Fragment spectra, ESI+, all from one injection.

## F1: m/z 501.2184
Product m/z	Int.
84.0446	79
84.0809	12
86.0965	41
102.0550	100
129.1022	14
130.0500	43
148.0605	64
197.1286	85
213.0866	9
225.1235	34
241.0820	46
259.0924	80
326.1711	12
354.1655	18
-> Likely formula C21H32N4O10 ([M+H]+, ion C21H33N4O10+). Estimated probability 0.87. Retention time: 1.9 min.
Peaks: 84.0446 C4H6NO+ | 84.0809 C5H10N+ | 86.0965 C5H12N+ | 102.0550 C4H8NO2+ | 129.1022 C6H13N2O+ | 130.0500 C5H8NO3+ | 148.0605 C5H10NO4+ | 197.1286 C10H17N2O2+ | 213.0866 C9H13N2O4+ | 225.1235 C11H17N2O3+ | 241.0820 C10H13N2O5+ | 259.0924 C10H15N2O6+ | 326.1711 C15H24N3O5+ | 354.1655 C16H24N3O6+
Candidates for C21H32N4O10 [M+H]+, with the chance of each: 0.13 CC(C)CC(NC(=O)C1CCC(=O)N1)C(=O)NC(CCC(=O)O)C(=O)NC(CCC(=O)O)C(=O)O (in silico) | 0.05 CCC(C)C(NC(=O)C1CCC(=O)N1)C(=O)NC(CCC(=O)O)C(=O)NC(CCC(=O)O)C(=O)O (in silico) | 0.82 not listed

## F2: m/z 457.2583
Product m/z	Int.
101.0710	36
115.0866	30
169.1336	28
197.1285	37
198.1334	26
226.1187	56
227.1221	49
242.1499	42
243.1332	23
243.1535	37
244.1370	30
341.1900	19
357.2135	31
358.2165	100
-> By mass alone: 115.0866 C5H11N2O+, 101.0710 C4H9N2O+. Retention time: 2.1 min.

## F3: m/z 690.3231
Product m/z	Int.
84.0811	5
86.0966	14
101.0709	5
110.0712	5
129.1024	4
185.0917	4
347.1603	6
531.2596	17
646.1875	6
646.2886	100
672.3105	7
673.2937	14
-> Likely formula C30H49N7O9 ([M+K]+, ion C30H49KN7O9+). Another ion of the same compound would help confirm this. Estimated probability 0.85. Retention time: 1.8 min.
Peaks: 84.0811 C5H10N+ | 86.0966 C5H12N+ | 101.0709 C4H9N2O+ | 110.0712 C5H8N3+ | 129.1024 C6H13N2O+ | 646.2886 C29H45KN5O9+ (loss of CH4N2) | 672.3105 C30H47KN7O8+ (loss of H2O) | 673.2937 C30H46KN6O9+ (loss of NH3)

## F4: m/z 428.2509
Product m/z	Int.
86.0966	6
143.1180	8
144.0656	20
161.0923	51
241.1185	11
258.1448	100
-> Ion formula probably C19H34N5O6+. The call may need more than this one scan. Estimated probability 0.71. Retention time: 1.9 min.
Peaks: 86.0966 C5H12N+ | 143.1180 C7H15N2O+ | 144.0656 C6H10NO3+ | 161.0923 C6H13N2O3+ | 241.1185 C11H17N2O4+ | 258.1448 C11H20N3O4+

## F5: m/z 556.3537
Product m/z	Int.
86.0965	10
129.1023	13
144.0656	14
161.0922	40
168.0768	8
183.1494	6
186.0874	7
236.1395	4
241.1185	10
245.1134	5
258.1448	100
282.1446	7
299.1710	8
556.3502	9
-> By mass alone: 168.0768 C7H10N3O2+, 161.0922 C6H13N2O3+, 144.0656 C6H10NO3+, 86.0965 C5H12N+. Retention time: 1.9 min.

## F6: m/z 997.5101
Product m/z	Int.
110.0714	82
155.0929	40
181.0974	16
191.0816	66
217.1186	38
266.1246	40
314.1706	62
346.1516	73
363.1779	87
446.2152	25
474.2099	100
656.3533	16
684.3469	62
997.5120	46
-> Ion formula probably C46H69N12O13+. Estimated probability 0.57. Retention time: 2.0 min.
Peaks: 110.0714 C5H8N3+ | 155.0929 C6H11N4O+ | 181.0974 C9H13N2O2+ | 191.0816 C10H11N2O2+ | 314.1706 C14H24N3O5+ | 997.5120 C46H69N12O13+ (precursor)

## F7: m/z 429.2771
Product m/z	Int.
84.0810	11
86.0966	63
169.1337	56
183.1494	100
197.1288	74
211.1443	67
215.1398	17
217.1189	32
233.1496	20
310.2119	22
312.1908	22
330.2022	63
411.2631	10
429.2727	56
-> Ranked ion formulas (unconfirmed): C22H41N2O4S+ (score 0.13, explains 88%); C25H37N2O4+ (score 0.11, explains 78%). By mass alone: 86.0966 C5H12N+, 84.0810 C5H10N+. Often a marker: 86.0966 (leucine or isoleucine immonium); isomers are possible. Retention time: 1.6 min.

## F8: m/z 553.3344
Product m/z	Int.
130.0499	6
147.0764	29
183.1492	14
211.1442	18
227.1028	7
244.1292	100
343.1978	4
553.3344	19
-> Tentatively CC(C)CC(N)C(=O)N1CCCC1C(=O)NC(C(=O)N1CCCC1C(=O)NC(CCC(N)=O)C(=O)O)C(C)C or a related isomer (C26H44N6O7, [M+H]+). Estimated probability 0.54. Retention time: 2.0 min.
Peaks: 130.0499 C5H8NO3+ | 147.0764 C5H11N2O3+ | 183.1492 C10H19N2O+ | 211.1442 C11H19N2O2+ | 227.1028 C10H15N2O4+ | 244.1292 C10H18N3O4+ | 343.1978 C15H27N4O5+ | 553.3344 C26H45N6O7+ (precursor)
Candidates for C26H44N6O7 [M+H]+, with the chance of each: 0.54 CC(C)CC(N)C(=O)N1CCCC1C(=O)NC(C(=O)N1CCCC1C(=O)NC(CCC(N)=O)C(=O)O)C(C)C | 0.07 CCC(C)C(N)C(=O)N1CCCC1C(=O)NC(C(=O)N1CCCC1C(=O)NC(CCC(N)=O)C(=O)O)C(C)C (in silico) | 0.39 not listed

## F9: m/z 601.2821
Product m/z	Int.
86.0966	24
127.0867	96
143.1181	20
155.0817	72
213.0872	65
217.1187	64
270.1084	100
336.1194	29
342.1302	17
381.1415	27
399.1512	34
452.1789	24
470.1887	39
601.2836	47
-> By mass alone: 155.0817 C7H11N2O2+, 143.1181 C7H15N2O+, 86.0966 C5H12N+. Often a marker: 86.0966 (leucine or isoleucine immonium); isomers are possible. Retention time: 1.8 min.

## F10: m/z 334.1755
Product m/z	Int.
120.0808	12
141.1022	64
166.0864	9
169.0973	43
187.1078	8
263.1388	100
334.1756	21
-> Likely Ala-Pro-Phe, CC(N)C(=O)N1CCCC1C(=O)NC(Cc1ccccc1)C(=O)O or a close isomer (C17H23N3O4, [M+H]+). Estimated probability 0.74. Retention time: 1.9 min.
Peaks: 120.0808 C8H10N+ | 141.1022 C7H13N2O+ | 166.0864 C9H12NO2+ | 169.0973 C8H13N2O2+ | 187.1078 C8H15N2O3+ | 263.1388 C14H19N2O3+ (loss of C3H5NO) | 334.1756 C17H24N3O4+ (precursor)
Candidates for C17H23N3O4 [M+H]+, with the chance of each: 0.74 Ala-Pro-Phe, CC(N)C(=O)N1CCCC1C(=O)NC(Cc1ccccc1)C(=O)O | 0.26 not listed

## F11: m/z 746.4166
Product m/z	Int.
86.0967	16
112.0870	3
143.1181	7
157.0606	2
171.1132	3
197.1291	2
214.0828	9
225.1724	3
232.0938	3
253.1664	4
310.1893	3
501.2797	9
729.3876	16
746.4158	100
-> Ranked ion formulas (unconfirmed): C46H56N3O6+ (score 0.33, explains 97%). Precursor loses NH3 to 729.3876. By mass alone: 157.0606 C6H9N2O3+, 143.1181 C7H15N2O+, 86.0967 C5H12N+. Often a marker: 86.0967 (leucine or isoleucine immonium); isomers are possible. Retention time: 1.7 min.

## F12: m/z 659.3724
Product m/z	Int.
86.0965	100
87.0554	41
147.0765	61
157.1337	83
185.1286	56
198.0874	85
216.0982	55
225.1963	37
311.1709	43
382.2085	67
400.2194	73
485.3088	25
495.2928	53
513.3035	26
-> Ion formula probably C28H51N8O10+. Another ion of the same compound would help confirm this. Estimated probability 0.81. Retention time: 2.1 min.
Peaks: 86.0965 C5H12N+ | 87.0554 C3H7N2O+ | 147.0765 C5H11N2O3+ | 157.1337 C8H17N2O+ | 185.1286 C9H17N2O2+ | 198.0874 C8H12N3O3+ | 225.1963 C13H25N2O+

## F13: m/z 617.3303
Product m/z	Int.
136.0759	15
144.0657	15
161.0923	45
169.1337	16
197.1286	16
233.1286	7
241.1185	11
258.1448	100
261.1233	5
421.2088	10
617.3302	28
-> By mass alone: 161.0923 C6H13N2O3+, 144.0657 C6H10NO3+, 136.0759 C8H10NO+. Often a marker: 136.0759 (tyrosine immonium); isomers are possible. Retention time: 2.0 min.

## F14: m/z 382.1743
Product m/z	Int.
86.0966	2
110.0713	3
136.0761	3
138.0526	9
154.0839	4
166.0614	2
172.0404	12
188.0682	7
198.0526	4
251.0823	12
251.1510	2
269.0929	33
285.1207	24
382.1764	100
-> Tentatively Pro-Phe-Pro, O=C(NC(Cc1ccccc1)C(=O)N1CCCC1C(=O)O)C1CCCN1 or a related isomer (C19H25N3O4, [M+Na]+). Another ion of the same compound would help confirm this. Estimated probability 0.68. Retention time: 2.1 min.
Peaks: 86.0966 C5H12N+ | 110.0713 C5H8N3+ | 136.0761 C8H10NO+ | 138.0526 C5H9NNaO2+ | 154.0839 C6H13NNaO2+ | 166.0614 C7H8N3O2+ | 172.0404 C10H6NO2+ | 188.0682 C9H11NNaO2+ | 198.0526 C10H9NNaO2+ | 251.1510 C15H20N2Na+ | 285.1207 C14H18N2NaO3+ (loss of C5H7NO) | 382.1764 C19H25N3NaO4+ (precursor)

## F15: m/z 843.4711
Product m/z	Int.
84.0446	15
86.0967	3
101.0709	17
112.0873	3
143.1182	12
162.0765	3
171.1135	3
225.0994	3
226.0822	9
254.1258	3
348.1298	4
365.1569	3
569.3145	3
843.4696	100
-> By mass alone: 143.1182 C7H15N2O+, 101.0709 C4H9N2O+, 86.0967 C5H12N+, 84.0446 C4H6NO+. Often a marker: 86.0967 (leucine or isoleucine immonium), 84.0446 (glutamate or glutamine fragment); isomers are possible. Retention time: 1.8 min.

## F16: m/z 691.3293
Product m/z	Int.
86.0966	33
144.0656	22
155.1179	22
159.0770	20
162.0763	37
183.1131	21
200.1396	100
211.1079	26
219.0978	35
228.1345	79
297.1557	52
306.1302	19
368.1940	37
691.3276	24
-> By mass alone: 144.0656 C6H10NO3+, 86.0966 C5H12N+. Often a marker: 86.0966 (leucine or isoleucine immonium); isomers are possible. Retention time: 1.6 min.

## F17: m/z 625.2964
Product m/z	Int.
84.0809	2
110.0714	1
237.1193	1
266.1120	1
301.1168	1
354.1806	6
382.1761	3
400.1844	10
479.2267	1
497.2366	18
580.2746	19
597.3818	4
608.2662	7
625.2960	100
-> Tentatively CC(C)C(N)C(=O)N1CCCC1C(=O)NC(Cc1ccc(O)cc1)C(=O)N1CCCC1C(=O)NC(CCC(N)=O)C(=O)O or a related isomer (C29H42N6O8, [M+Na]+). Estimated probability 0.51. Retention time: 1.8 min.
Peaks: 84.0809 C5H10N+ | 110.0714 C5H8N3+ | 237.1193 C7H17N4O5+ | 266.1120 C10H17N3NaO4+ | 580.2746 C28H39N5NaO7+ (loss of CH3NO) | 608.2662 C29H39N5NaO8+ (loss of NH3) | 625.2960 C29H42N6NaO8+ (precursor)
Candidates for C29H42N6O8 [M+Na]+, with the chance of each: 0.51 CC(C)C(N)C(=O)N1CCCC1C(=O)NC(Cc1ccc(O)cc1)C(=O)N1CCCC1C(=O)NC(CCC(N)=O)C(=O)O | 0.03 CC(C)C(NC(=O)C1CCCN1)C(=O)NC(Cc1ccc(O)cc1)C(=O)N1CCCC1C(=O)NC(CCC(N)=O)C(=O)O (in silico) | 0.46 not listed

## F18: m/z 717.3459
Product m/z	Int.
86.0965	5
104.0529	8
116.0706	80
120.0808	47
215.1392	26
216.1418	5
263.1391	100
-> By mass alone: 120.0808 C8H10N+, 116.0706 C5H10NO2+, 86.0965 C5H12N+. Often a marker: 120.0808 (phenylalanine immonium); isomers are possible. Retention time: 1.7 min.

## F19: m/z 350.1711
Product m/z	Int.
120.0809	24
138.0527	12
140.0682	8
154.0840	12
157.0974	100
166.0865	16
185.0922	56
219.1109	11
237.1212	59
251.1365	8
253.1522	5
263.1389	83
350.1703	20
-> By mass alone: 157.0974 C7H13N2O2+, 120.0809 C8H10N+. Often a marker: 120.0809 (phenylalanine immonium); isomers are possible. Retention time: 1.8 min.

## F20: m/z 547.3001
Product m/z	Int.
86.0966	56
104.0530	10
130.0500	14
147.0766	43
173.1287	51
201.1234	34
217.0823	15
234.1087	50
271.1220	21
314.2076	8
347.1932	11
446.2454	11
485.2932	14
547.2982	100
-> By mass alone: 147.0766 C5H11N2O3+, 130.0500 C5H8NO3+, 86.0966 C5H12N+. Often a marker: 86.0966 (leucine or isoleucine immonium); isomers are possible. Retention time: 1.7 min.

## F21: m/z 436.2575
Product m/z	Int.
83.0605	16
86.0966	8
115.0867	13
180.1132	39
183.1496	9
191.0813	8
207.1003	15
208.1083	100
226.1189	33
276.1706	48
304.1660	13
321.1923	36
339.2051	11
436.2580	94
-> Ranked ion formulas (unconfirmed): C24H35N3NaO3+ (score 0.12, explains 100%). By mass alone: 115.0867 C5H11N2O+, 86.0966 C5H12N+, 83.0605 C4H7N2+. Retention time: 1.8 min.

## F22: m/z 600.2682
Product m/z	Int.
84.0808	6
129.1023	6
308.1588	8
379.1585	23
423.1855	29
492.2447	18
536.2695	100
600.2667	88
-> Likely formula C24H43N5O9S ([M+Na]+, ion C24H43N5NaO9S+). Another ion of the same compound would help confirm this. Estimated probability 0.75. Retention time: 1.7 min.
Peaks: 84.0808 C5H10N+ | 129.1023 C6H13N2O+ | 308.1588 C13H23N3NaO4+ | 536.2695 C23H39N5NaO8+ (loss of CH4OS) | 600.2667 C24H43N5NaO9S+ (precursor)

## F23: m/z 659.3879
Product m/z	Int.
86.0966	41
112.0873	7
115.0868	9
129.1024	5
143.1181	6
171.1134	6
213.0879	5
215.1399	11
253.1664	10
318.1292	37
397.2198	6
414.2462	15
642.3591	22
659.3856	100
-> Ranked ion formulas (unconfirmed): C31H55N4O11+ (score 0.26, explains 100%); C34H56N2NaO9+ (score 0.14, explains 95%); C32H59N4O6S2+ (score 0.11, explains 100%). Precursor loses NH3 to 642.3591. By mass alone: 143.1181 C7H15N2O+, 129.1024 C6H13N2O+, 115.0868 C5H11N2O+, 86.0966 C5H12N+. Often a marker: 86.0966 (leucine or isoleucine immonium); isomers are possible. Retention time: 1.8 min.

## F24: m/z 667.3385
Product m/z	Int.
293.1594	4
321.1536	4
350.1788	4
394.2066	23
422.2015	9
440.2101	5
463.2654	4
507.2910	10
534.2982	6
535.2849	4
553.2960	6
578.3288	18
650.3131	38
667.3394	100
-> Likely formula C27H48N8O10 ([M+Na]+, ion C27H48N8NaO10+). Another ion of the same compound would help confirm this. Estimated probability 0.84. Retention time: 1.8 min.
Peaks: 534.2982 C22H45N3NaO10+ | 650.3131 C27H45N7NaO10+ (loss of NH3) | 667.3394 C27H48N8NaO10+ (precursor)

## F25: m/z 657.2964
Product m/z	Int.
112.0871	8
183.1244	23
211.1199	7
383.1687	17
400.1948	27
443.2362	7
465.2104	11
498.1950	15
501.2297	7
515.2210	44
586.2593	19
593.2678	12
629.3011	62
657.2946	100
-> Precursor loses CO to 629.3011. Retention time: 1.6 min.

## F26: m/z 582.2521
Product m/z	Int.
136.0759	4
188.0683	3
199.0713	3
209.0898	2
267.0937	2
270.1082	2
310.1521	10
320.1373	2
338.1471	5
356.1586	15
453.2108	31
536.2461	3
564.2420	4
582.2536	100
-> Likely CC(N)C(=O)N1CCCC1C(=O)NC(Cc1ccccc1)C(=O)N1CCCC1C(=O)NC(CCC(=O)O)C(=O)O or a close isomer (C27H37N5O8, [M+Na]+). Estimated probability 0.74. Retention time: 2.1 min.
Peaks: 136.0759 C8H10NO+ | 188.0683 C9H11NNaO2+ | 199.0713 C8H11N2O4+ | 209.0898 C8H14N2NaO3+ | 267.0937 C7H15N4O7+ | 270.1082 C11H16N3O5+ | 453.2108 C22H30N4NaO5+ | 536.2461 C26H35N5NaO6+ (loss of CH2O2) | 564.2420 C27H35N5NaO7+ (loss of H2O) | 582.2536 C27H37N5NaO8+ (precursor)
Candidates for C27H37N5O8 [M+Na]+, with the chance of each: 0.74 CC(N)C(=O)N1CCCC1C(=O)NC(Cc1ccccc1)C(=O)N1CCCC1C(=O)NC(CCC(=O)O)C(=O)O | 0.26 not listed

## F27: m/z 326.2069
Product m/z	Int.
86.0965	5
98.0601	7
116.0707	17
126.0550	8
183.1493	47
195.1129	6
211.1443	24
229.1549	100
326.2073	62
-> Tentatively Pro-Pro-Ile, CCC(C)C(NC(=O)C1CCCN1C(=O)C1CCCN1)C(=O)O or a related isomer (C16H27N3O4, [M+H]+). Estimated probability 0.51. Retention time: 1.7 min.
Peaks: 86.0965 C5H12N+ | 98.0601 C5H8NO+ | 116.0707 C5H10NO2+ | 126.0550 C6H8NO2+ | 183.1493 C10H19N2O+ | 195.1129 C10H15N2O2+ | 211.1443 C11H19N2O2+ | 229.1549 C11H21N2O3+ (loss of C5H7NO) | 326.2073 C16H28N3O4+ (precursor)
Candidates for C16H27N3O4 [M+H]+, with the chance of each: 0.20 Pro-Ile-Pro, CCC(C)C(NC(=O)C1CCCN1)C(=O)N1CCCC1C(=O)O | 0.11 Pro-Pro-Ile, CCC(C)C(NC(=O)C1CCCN1C(=O)C1CCCN1)C(=O)O | 0.08 Pro-Leu-Pro, CC(C)CC(NC(=O)C1CCCN1)C(=O)N1CCCC1C(=O)O | 0.05 Pro-Pro-Leu, CC(C)CC(NC(=O)C1CCCN1C(=O)C1CCCN1)C(=O)O | 0.56 not listed

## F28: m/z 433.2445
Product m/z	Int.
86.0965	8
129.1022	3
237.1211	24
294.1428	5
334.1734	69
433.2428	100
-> Likely formula C20H34N4O5 ([M+Na]+, ion C20H34N4NaO5+). Estimated probability 0.90. Retention time: 2.1 min.
Peaks: 86.0965 C5H12N+ | 129.1022 C6H13N2O+ | 237.1211 C10H18N2NaO3+ | 294.1428 C12H21N3NaO4+ | 334.1734 C15H25N3NaO4+ (loss of C5H9NO) | 433.2428 C20H34N4NaO5+ (precursor)

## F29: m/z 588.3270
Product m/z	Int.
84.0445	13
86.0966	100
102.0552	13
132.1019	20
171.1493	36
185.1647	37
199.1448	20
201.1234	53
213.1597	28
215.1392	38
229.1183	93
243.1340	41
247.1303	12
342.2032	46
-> By mass alone: 102.0552 C4H8NO2+, 86.0966 C5H12N+, 84.0445 C4H6NO+. Often a marker: 86.0966 (leucine or isoleucine immonium); isomers are possible. Retention time: 2.1 min.

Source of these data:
Organism or sample type: Bacillus subtilis
MS platform: Q-Exactive
Study design: LC-MS/MS data from Bacillus subtilis cultures used as test data for an MZmine and GNPS tutorial. The design compares a wild type with a surfactin (srf) knockout and a post-interaction sample.
Genotype: surfactin (srf) knockout
Title: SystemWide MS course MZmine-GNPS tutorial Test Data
Tags: Metabolomics, MZmine, GNPS, test data
Repository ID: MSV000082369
